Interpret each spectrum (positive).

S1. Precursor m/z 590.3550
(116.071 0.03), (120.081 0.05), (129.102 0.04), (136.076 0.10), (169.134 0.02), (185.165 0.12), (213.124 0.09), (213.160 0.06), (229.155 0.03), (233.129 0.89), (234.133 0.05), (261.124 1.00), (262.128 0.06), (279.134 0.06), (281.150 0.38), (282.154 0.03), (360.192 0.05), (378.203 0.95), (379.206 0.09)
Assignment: C30H48N5O7+; most likely C30H47N5O7 as [M+H]+. No structure assigned. (p = 0.90). Retention time: 190 s.
Peak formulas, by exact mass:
136.076 C8H10NO+
185.165 C10H21N2O+
213.124 C10H17N2O3+
213.160 C11H21N2O2+
233.129 C13H17N2O2+
261.124 C14H17N2O3+
279.134 C14H19N2O4+
281.150 C14H21N2O4+
360.192 C19H26N3O4+
378.203 C19H28N3O5+

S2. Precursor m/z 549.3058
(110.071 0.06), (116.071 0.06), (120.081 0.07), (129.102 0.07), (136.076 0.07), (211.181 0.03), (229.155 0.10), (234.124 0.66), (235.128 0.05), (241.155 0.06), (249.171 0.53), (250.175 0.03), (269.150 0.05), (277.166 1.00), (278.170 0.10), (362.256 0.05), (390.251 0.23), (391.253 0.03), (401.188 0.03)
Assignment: Ion formula probably C26H41N6O7+. A better scan would help confirm this. (p = 0.53). Retention time: 192 s.
Peak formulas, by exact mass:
110.071 C5H8N3+
116.071 C5H10NO2+
136.076 C8H10NO+
229.155 C11H21N2O3+
234.124 C12H16N3O2+
241.155 C12H21N2O3+
249.171 C13H21N4O+
269.150 C13H21N2O4+
277.166 C14H21N4O2+
362.256 C19H32N5O2+

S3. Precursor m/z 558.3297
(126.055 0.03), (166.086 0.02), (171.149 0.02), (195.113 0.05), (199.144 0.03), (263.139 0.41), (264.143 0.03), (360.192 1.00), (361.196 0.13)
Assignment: Likely CC(C)C(N)C(=O)NC(C(=O)N1CCCC1C(=O)N1CCCC1C(=O)NC(Cc1ccccc1)C(=O)O)C(C)C or a close isomer (C29H43N5O6, [M+H]+). (p = 0.78). Retention time: 194 s.
Chance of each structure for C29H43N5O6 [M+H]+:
CC(C)C(N)C(=O)NC(C(=O)N1CCCC1C(=O)N1CCCC1C(=O)NC(Cc1ccccc1)C(=O)O)C(C)C (0.78)
not listed (0.22)
Peak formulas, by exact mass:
195.113 C10H15N2O2+
263.139 C14H19N2O3+
360.192 C19H26N3O4+

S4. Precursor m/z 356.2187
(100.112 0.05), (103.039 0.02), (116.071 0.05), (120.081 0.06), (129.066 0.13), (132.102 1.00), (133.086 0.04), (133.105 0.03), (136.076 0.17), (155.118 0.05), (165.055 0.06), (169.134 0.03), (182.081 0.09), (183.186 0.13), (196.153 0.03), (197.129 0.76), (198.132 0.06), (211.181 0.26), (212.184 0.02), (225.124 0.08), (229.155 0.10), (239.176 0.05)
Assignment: C17H30N3O5+; most likely C17H29N3O5 as [M+H]+. No structure assigned. A better scan would help confirm this. (p = 0.75). Retention time: 194 s.
Peak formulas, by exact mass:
100.112 C6H14N+
116.071 C5H10NO2+
129.066 C5H9N2O2+
132.102 C6H14NO2+
136.076 C8H10NO+
155.118 C8H15N2O+
165.055 C9H9O3+
182.081 C9H12NO3+
183.186 C11H23N2+
197.129 C10H17N2O2+
211.181 C12H23N2O+
225.124 C11H17N2O3+
229.155 C11H21N2O3+
239.176 C13H23N2O2+

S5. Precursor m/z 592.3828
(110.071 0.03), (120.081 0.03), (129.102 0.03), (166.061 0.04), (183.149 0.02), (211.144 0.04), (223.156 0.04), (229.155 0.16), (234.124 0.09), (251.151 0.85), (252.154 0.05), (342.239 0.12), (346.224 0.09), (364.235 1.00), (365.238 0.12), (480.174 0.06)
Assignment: Tentatively CCC(C)C(NC(=O)C1CCCN1C(=O)C(Cc1cnc[nH]1)NC(=O)C(CC(C)C)NC(=O)C(N)CC(C)C)C(=O)O or a related isomer (C29H49N7O6, [M+H]+). (p = 0.52). Retention time: 195 s.
Peak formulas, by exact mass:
166.061 C7H8N3O2+
223.156 C11H19N4O+
229.155 C11H21N2O3+
234.124 C12H16N3O2+
251.151 C12H19N4O2+
342.239 C17H32N3O4+
346.224 C18H28N5O2+
364.235 C18H30N5O3+

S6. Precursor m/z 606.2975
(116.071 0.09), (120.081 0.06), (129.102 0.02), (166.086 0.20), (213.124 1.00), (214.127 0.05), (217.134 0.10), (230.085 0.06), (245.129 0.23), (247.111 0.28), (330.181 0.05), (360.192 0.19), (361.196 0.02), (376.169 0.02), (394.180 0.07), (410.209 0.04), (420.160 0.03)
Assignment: C29H44N5O7S+; most likely C29H43N5O7S as [M+H]+. No structure assigned. (p = 0.85). Retention time: 195 s.
Peak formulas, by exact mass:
116.071 C5H10NO2+
166.086 C9H12NO2+
213.124 C10H17N2O3+
217.134 C13H17N2O+
230.085 C10H16NO3S+
245.129 C14H17N2O2+

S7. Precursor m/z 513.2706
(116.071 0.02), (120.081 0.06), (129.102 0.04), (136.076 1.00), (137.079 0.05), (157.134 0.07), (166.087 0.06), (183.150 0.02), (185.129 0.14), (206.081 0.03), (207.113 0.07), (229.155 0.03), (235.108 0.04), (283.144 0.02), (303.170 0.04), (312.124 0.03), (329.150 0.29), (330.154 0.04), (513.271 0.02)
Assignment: Tentative formulas, best first: C27H37N4O6+, score 0.23. Low-mass fragments fit 157.134 C8H17N2O+, 136.076 C8H10NO+. Possible markers: 136.076 (tyrosine immonium). Retention time: 196 s.

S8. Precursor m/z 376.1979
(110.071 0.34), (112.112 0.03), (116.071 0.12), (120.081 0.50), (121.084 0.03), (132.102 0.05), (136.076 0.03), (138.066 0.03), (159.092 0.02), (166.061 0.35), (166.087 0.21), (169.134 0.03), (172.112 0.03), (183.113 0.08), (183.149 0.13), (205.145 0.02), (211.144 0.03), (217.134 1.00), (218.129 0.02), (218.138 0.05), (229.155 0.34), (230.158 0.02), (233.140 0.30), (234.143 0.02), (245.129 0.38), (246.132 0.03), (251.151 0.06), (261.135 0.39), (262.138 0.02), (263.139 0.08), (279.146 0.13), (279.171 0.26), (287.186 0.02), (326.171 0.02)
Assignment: Ion formula probably C18H26N5O4+. This ion alone may not settle the call. (p = 0.71). Retention time: 196 s.
Peak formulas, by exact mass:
110.071 C5H8N3+
116.071 C5H10NO2+
132.102 C6H14NO2+
166.061 C7H8N3O2+
166.087 C9H12NO2+
183.113 C9H15N2O2+
183.149 C10H19N2O+
217.134 C13H17N2O+
229.155 C11H21N2O3+
233.140 C12H17N4O+
245.129 C14H17N2O2+
251.151 C12H19N4O2+
261.135 C13H17N4O2+
279.146 C13H19N4O3+ loss of C5H7NO
279.171 C15H23N2O3+ loss of C3H3N3O

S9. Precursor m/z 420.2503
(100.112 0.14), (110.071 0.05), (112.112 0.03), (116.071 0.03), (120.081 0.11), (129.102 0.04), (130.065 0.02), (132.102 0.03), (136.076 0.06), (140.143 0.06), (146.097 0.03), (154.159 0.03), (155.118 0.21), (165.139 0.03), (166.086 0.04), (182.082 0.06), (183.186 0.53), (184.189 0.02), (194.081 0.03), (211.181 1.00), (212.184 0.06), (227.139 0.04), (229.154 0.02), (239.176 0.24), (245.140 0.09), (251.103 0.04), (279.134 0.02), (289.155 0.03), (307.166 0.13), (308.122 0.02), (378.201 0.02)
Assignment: Ion formula probably C22H34N3O5+. (p = 0.64). Retention time: 196 s.
Peak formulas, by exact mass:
100.112 C6H14N+
110.071 C5H8N3+
136.076 C8H10NO+
140.143 C9H18N+
155.118 C8H15N2O+
166.086 C9H12NO2+
182.082 C9H12NO3+
183.186 C11H23N2+
211.181 C12H23N2O+
239.176 C13H23N2O2+
251.103 C12H15N2O4+
307.166 C16H23N2O4+

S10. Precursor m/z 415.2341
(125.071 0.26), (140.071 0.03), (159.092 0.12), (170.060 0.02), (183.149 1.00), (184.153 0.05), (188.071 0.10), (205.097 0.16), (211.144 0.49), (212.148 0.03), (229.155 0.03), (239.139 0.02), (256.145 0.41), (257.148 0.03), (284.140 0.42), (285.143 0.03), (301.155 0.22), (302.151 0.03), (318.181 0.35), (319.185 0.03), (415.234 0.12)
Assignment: Tentatively CC(C)CC(NC(=O)C1CCCN1)C(=O)NC(Cc1c[nH]c2ccccc12)C(=O)O or a related isomer (C22H30N4O4, [M+H]+). (p = 0.51). Retention time: 197 s.
Peak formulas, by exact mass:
125.071 C6H9N2O+
159.092 C10H11N2+
183.149 C10H19N2O+
188.071 C11H10NO2+
205.097 C11H13N2O2+
211.144 C11H19N2O2+
256.145 C15H18N3O+
284.140 C16H18N3O2+
301.155 C17H21N2O3+
318.181 C17H24N3O3+ loss of C5H7NO
415.234 precursor

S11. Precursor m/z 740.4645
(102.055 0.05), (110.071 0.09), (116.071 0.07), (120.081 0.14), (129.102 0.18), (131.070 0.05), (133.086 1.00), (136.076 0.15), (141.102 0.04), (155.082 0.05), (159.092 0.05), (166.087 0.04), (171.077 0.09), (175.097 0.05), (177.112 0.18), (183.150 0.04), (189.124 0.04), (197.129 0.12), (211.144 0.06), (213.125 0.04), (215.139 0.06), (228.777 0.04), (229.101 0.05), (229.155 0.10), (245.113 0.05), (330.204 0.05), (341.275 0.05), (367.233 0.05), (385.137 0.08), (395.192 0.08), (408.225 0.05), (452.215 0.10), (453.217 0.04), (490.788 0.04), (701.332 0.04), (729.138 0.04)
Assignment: Likely HO-PEG16-OH, OCCOCCOCCOCCOCCOCCOCCOCCOCCOCCOCCOCCOCCOCCOCCOCCO or a close isomer (C32H66O17, [M+NH4]+). Likely class: Organooxygen compounds. (p = 0.78). Retention time: 198 s.
Chance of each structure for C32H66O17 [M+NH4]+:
HO-PEG16-OH, OCCOCCOCCOCCOCCOCCOCCOCCOCCOCCOCCOCCOCCOCCOCCOCCO (0.27)
not listed (0.73)
Peak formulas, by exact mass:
131.070 C6H11O3+
133.086 C6H13O3+
166.087 C9H12NO2+
175.097 C8H15O4+
177.112 C8H17O4+
229.101 C18H13+
367.233 C17H35O8+
395.192 C17H31O10+

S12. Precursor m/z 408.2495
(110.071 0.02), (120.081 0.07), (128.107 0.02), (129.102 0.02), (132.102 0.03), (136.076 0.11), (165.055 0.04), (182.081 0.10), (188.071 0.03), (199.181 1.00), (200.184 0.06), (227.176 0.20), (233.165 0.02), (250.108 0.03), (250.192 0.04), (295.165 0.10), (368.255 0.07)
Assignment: Tentatively Ile-Leu-Tyr, CCC(C)C(N)C(=O)NC(CC(C)C)C(=O)NC(Cc1ccc(O)cc1)C(=O)O or a related isomer (C21H33N3O5, [M+H]+). (p = 0.52). Retention time: 199 s.
Peak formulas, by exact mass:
136.076 C8H10NO+
182.081 C9H12NO3+
199.181 C11H23N2O+
227.176 C12H23N2O2+
250.192 C14H24N3O+
295.165 C15H23N2O4+

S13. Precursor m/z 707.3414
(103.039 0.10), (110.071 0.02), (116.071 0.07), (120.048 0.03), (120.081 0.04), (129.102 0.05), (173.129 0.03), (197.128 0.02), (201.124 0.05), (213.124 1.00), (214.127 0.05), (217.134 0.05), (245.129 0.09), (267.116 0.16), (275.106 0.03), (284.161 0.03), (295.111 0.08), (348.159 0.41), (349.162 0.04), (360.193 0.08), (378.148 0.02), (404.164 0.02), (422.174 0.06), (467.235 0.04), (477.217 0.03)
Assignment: C33H51N6O9S+; most likely C33H50N6O9S as [M+H]+. No structure assigned. (p = 0.89). Retention time: 199 s.
Chance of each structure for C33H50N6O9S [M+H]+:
CC(C)C(NC(=O)C(N)C(C)O)C(=O)NC(CCS(C)=O)C(=O)NC(Cc1ccccc1)C(=O)N1CCCC1C(=O)N1CCCC1C(=O)O (in silico) (0.11)
not listed (0.89)
Peak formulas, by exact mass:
103.039 C4H7O3+
116.071 C5H10NO2+
201.124 C9H17N2O3+
213.124 C10H17N2O3+
217.134 C13H17N2O+
245.129 C14H17N2O2+
422.174 C20H28N3O5S+

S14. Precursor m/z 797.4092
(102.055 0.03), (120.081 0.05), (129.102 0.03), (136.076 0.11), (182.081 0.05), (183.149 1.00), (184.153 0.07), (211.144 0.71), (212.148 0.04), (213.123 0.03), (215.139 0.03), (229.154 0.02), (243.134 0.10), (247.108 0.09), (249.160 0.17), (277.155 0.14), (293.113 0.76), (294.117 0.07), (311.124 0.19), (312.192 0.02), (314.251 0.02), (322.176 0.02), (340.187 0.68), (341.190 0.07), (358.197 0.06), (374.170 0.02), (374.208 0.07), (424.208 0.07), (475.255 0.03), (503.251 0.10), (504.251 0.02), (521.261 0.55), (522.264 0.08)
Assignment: C40H57N6O11+; most likely C40H56N6O11 as [M+H]+. No structure assigned. (p = 0.80). Retention time: 199 s.
Peak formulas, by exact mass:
136.076 C8H10NO+
182.081 C9H12NO3+
183.149 C10H19N2O+
211.144 C11H19N2O2+
243.134 C11H19N2O4+
247.108 C13H15N2O3+
249.160 C14H21N2O2+
277.155 C15H21N2O3+
293.113 C14H17N2O5+
340.187 C16H26N3O5+
358.197 C16H28N3O6+
374.208 C20H28N3O4+
521.261 C25H37N4O8+

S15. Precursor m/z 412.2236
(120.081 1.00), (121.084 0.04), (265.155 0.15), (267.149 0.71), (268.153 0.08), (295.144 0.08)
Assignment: Likely Phe-Phe-Val, CC(C)C(NC(=O)C(Cc1ccccc1)NC(=O)C(N)Cc1ccccc1)C(=O)O or a close isomer (C23H29N3O4, [M+H]+). (p = 0.73). Retention time: 201 s.
Chance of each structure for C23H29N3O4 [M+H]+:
Phe-Phe-Val, CC(C)C(NC(=O)C(Cc1ccccc1)NC(=O)C(N)Cc1ccccc1)C(=O)O (0.73)
not listed (0.27)
Peak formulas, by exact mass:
265.155 C14H21N2O3+
267.149 C17H19N2O+
295.144 C18H19N2O2+

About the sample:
Source: Mycobacterium sp. OK887
Acquired on: Q Exactive
Sample metadata: extract: methanol-water (1:1); medium: R2A; material: culture supernatant; strain: Mycobacterium sp. OK887; method: C18 reverse phase, positive mode, Q Exactive
Title: Populus trees 153 microbial isolates
Keywords: Populus tree, Plant-microbiome
